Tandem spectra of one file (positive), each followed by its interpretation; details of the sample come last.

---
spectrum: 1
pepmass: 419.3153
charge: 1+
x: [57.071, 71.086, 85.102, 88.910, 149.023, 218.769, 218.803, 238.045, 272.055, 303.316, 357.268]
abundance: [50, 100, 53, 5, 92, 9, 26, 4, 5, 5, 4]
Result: Likely formula C26H42O4 ([M+H]+, ion C26H43O4+). Retention 56 s.
Possible structures for C26H42O4 [M+H]+ (probability): Diisononyl phthalate, CC(C)CCCCCCOC(=O)c1ccccc1C(=O)OCCCCCCC(C)C 0.30; Bis(3,5,5-trimethylhexyl) phthalate, CC(CCOC(=O)c1ccccc1C(=O)OCCC(C)CC(C)(C)C)CC(C)(C)C 0.05; bis(2,4-dimethylheptyl) benzene-1,2-dicarboxylate, CCCC(C)CC(C)COC(=O)c1ccccc1C(=O)OCC(C)CC(C)CCC 0.03; other 0.62
Peak assignments: m/z 57.071 C4H9+; m/z 71.086 C5H11+; m/z 85.102 C6H13+; m/z 149.023 C8H5O3+

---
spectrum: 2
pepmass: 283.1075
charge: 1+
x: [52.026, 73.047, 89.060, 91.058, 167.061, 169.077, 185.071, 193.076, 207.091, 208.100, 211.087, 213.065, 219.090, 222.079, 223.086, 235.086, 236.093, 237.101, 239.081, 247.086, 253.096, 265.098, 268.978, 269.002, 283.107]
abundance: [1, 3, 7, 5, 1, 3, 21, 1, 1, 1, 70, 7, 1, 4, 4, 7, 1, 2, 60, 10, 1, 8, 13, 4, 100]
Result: Likely formula C16H14N2O3 ([M+H]+, ion C16H15N2O3+). Retention 51 s.
Peak assignments: m/z 185.071 C11H9N2O+; m/z 211.087 C13H11N2O+; m/z 213.065 C12H9N2O2+; m/z 223.086 C14H11N2O+; m/z 239.081 C14H11N2O2+; m/z 265.098 C16H13N2O2+; m/z 283.107 precursor

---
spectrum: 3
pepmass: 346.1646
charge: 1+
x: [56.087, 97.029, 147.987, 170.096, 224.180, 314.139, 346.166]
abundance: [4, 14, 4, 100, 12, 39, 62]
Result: Best ion formula, uncertain: C19H24NO5+. Retention 57 s.
Peak assignments: m/z 97.029 C5H5O2+; m/z 170.096 C12H12N+; m/z 314.139 C18H20NO4+; m/z 346.166 precursor

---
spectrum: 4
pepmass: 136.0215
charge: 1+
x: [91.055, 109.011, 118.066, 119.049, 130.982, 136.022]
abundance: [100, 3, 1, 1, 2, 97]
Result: Best ion formula, uncertain: C7H6NS+. Retention 58 s.

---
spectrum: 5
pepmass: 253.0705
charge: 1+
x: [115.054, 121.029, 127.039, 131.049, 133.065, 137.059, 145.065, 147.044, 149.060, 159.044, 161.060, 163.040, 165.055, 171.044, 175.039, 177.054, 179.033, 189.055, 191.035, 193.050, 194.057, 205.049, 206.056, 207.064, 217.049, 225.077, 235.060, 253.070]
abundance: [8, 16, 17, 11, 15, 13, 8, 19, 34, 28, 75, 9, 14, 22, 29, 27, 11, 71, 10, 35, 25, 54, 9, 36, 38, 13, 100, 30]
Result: Likely formula C12H12O6 ([M+H]+, ion C12H13O6+). Retention 50 s.
Peak assignments: m/z 115.054 C9H7+; m/z 121.029 C7H5O2+; m/z 127.039 C6H7O3+; m/z 131.049 C9H7O+; m/z 133.065 C9H9O+; m/z 137.059 C8H9O2+; m/z 145.065 C10H9O+; m/z 147.044 C9H7O2+; m/z 149.060 C9H9O2+; m/z 159.044 C10H7O2+; m/z 161.060 C10H9O2+; m/z 163.040 C9H7O3+; m/z 165.055 C9H9O3+; m/z 171.044 C11H7O2+; m/z 175.039 C10H7O3+; m/z 177.054 C10H9O3+; m/z 189.055 C11H9O3+; m/z 191.035 C10H7O4+; m/z 193.050 C10H9O4+; m/z 194.057 C10H10O4+•; m/z 205.049 C11H9O4+; m/z 217.049 C12H9O4+; m/z 225.077 C11H13O5+; m/z 253.070 precursor

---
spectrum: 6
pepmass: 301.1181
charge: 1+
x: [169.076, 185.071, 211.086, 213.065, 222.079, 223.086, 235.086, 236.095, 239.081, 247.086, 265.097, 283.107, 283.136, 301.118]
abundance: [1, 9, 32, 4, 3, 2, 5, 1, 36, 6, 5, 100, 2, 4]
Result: Composition C16H17N2O4+; not identified further. Retention 51 s.

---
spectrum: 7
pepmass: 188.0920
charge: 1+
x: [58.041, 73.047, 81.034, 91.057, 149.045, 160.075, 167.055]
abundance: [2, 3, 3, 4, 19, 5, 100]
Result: Reads as siloxane background ion. Retention 59 s.

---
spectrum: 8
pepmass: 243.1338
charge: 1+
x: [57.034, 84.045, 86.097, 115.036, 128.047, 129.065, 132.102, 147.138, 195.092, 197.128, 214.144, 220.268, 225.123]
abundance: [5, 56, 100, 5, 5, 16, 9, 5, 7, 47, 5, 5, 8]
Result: Likely formula C11H18N2O4 ([M+H]+, ion C11H19N2O4+). Retention 60 s.
Possible structures for C11H18N2O4 [M+H]+ (probability): 3-(5-butan-2-yl-3,6-dioxopiperazin-2-yl)propanoic acid, CCC(C)C1NC(=O)C(CCC(=O)O)NC1=O 0.07; PyroglutamylIsoleucine, CCC(C)C(NC(=O)C1CCC(=O)N1)C(=O)O 0.06; Pyroglutamylleucine, CC(C)CC(NC(=O)C1CCC(=O)N1)C(=O)O 0.05; other 0.82
Peak assignments: m/z 57.034 C3H5O+; m/z 84.045 C4H6NO+; m/z 86.097 C5H12N+; m/z 129.065 C5H9N2O2+; m/z 132.102 C6H14NO2+; m/z 147.138 C8H19O2+; m/z 197.128 C10H17N2O2+; m/z 225.123 C11H17N2O3+

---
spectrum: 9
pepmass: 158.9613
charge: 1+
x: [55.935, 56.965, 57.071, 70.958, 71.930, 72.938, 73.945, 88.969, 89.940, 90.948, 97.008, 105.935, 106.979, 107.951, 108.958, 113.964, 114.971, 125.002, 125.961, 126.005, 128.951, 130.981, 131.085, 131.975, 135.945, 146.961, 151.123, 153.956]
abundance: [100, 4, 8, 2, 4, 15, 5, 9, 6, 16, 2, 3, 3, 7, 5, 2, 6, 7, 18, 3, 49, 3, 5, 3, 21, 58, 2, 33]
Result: Reads as inorganic or metal-containing ion. Retention 55 s.

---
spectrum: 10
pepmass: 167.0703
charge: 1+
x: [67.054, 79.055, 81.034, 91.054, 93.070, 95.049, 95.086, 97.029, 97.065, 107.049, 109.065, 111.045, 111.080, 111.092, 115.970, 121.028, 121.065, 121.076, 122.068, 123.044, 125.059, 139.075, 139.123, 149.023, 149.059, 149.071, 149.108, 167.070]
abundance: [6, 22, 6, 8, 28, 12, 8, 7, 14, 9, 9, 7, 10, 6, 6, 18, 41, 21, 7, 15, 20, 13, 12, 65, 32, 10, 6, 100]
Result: Composition C9H11O3+; not identified further. Retention 50 s.
Peak assignments: m/z 67.054 C5H7+; m/z 79.055 C6H7+; m/z 81.034 C5H5O+; m/z 91.054 C7H7+; m/z 93.070 C7H9+; m/z 95.049 C6H7O+; m/z 95.086 C7H11+; m/z 97.029 C5H5O2+; m/z 97.065 C6H9O+; m/z 107.049 C7H7O+; m/z 109.065 C7H9O+; m/z 111.045 C6H7O2+; m/z 111.080 C7H11O+; m/z 121.028 C7H5O2+; m/z 121.065 C8H9O+; m/z 123.044 C7H7O2+; m/z 125.059 C7H9O2+; m/z 139.075 C8H11O2+; m/z 149.059 C9H9O2+; m/z 167.070 precursor

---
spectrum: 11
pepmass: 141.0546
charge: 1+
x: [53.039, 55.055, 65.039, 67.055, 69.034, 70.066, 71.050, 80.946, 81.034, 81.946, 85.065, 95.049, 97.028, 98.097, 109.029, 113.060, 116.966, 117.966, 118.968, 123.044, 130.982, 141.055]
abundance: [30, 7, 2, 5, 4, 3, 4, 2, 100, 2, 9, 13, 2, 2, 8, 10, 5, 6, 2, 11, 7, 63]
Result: Likely formula C7H8O3 ([M+H]+, ion C7H9O3+). Retention 63 s.
Possible structures for C7H8O3 [M+H]+ (probability): COCc1ccc(C=O)o1 0.15; 4-methoxycyclohex-4-ene-1,2-dione, COC1=CCC(=O)C(=O)C1 0.04; 4-methoxycyclohex-4-ene-1,3-dione, COC1=CCC(=O)CC1=O 0.03; other 0.78
Peak assignments: m/z 53.039 C4H5+; m/z 55.055 C4H7+; m/z 67.055 C5H7+; m/z 69.034 C4H5O+; m/z 71.050 C4H7O+; m/z 81.034 C5H5O+; m/z 85.065 C5H9O+; m/z 95.049 C6H7O+; m/z 109.029 C6H5O2+; m/z 113.060 C6H9O2+; m/z 123.044 C7H7O2+; m/z 141.055 precursor

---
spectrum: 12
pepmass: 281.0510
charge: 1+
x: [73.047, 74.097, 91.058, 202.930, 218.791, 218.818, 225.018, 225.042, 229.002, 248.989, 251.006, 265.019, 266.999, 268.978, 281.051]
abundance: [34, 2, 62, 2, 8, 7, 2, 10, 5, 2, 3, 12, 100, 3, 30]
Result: Reads as siloxane background ion. Retention 51 s.

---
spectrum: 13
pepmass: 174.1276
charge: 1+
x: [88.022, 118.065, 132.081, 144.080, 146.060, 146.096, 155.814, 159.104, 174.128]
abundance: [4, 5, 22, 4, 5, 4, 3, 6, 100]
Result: [M+H]+ of C12H15N; best candidate, uncertain: 2,2,4-Trimethyl-1,2-dihydroquinoline, CC1=CC(C)(C)Nc2ccccc21. Retention 52 s.
Possible structures for C12H15N [M+H]+ (probability): 2,2,4-Trimethyl-1,2-dihydroquinoline, CC1=CC(C)(C)Nc2ccccc21 0.53; other 0.47
Peak assignments: m/z 118.065 C8H8N+; m/z 132.081 C9H10N+; m/z 144.080 C10H10N+; m/z 146.096 C10H12N+; m/z 159.104 C11H13N+•; m/z 174.128 precursor

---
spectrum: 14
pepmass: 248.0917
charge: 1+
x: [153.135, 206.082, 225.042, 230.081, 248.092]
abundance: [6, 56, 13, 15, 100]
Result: Likely formula C13H13NO4 ([M+H]+, ion C13H14NO4+). Retention 50 s.
Possible structures for C13H13NO4 [M+H]+ (probability): 1-(4-acetylphenyl)-5-oxopyrrolidine-3-carboxylic acid, CC(=O)c1ccc(N2CC(C(=O)O)CC2=O)cc1 0.26; methyl 6,7-dimethoxyquinoline-2-carboxylate, COC(=O)c1ccc2cc(OC)c(OC)cc2n1 0.04; other 0.70
Peak assignments: m/z 206.082 C11H12NO3+; m/z 230.081 C13H12NO3+; m/z 248.092 precursor

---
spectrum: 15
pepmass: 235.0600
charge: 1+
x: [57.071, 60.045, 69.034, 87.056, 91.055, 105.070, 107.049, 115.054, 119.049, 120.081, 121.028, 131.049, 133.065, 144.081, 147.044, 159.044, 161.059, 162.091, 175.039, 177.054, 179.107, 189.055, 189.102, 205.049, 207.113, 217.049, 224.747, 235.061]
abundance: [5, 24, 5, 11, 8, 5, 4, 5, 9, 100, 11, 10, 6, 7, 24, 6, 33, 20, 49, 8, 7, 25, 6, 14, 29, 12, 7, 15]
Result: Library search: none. Formula: undetermined. Mass differences fit CH2O to 205.049, CH2O2 to 189.055, C2H4O2 to 175.039, C2H2O3 to 161.059. By mass alone: 133.065 C9H9O+, 121.028 C7H5O2+, 105.070 C8H9+, 91.055 C7H7+, 87.056 C3H7N2O+, 69.034 C4H5O+. Retention 48 s.

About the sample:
The study covers: Botrytis cinerea, Bacillus subtilis
MS platform: Q Exactive HF
Method: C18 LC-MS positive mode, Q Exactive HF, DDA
Study: Botrytis-Bacillus - Interaction
Tags: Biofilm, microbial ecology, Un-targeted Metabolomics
